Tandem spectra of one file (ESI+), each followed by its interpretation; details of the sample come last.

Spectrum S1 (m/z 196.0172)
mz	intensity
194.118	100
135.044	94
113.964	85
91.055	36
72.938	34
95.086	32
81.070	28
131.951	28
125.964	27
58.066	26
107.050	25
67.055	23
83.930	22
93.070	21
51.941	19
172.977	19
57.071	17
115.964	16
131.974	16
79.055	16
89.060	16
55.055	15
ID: Fragments with one fitting formula: 107.050 C7H7O+, 91.055 C7H7+, 79.055 C6H7+. Formula: undetermined. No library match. tR 157 s.

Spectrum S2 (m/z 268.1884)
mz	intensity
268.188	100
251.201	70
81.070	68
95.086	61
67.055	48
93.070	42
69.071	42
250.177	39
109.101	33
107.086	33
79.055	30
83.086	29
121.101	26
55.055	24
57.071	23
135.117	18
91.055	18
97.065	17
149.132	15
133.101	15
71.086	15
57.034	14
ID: Fragments with one fitting formula: 83.086 C6H11+, 71.086 C5H11+, 69.071 C5H9+, 67.055 C5H7+, 57.071 C4H9+, 57.034 C3H5O+, 55.055 C4H7+. Formula: undetermined. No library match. tR 157 s.

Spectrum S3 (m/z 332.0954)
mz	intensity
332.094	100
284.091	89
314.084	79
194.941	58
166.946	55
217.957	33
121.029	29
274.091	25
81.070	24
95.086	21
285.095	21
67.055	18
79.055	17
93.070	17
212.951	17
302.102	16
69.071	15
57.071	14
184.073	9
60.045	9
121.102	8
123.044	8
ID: Composition C11H19NNaO9+; not identified further. Another ion of the same compound would help confirm this. tR 156 s.

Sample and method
Instrument: Q Exactive
This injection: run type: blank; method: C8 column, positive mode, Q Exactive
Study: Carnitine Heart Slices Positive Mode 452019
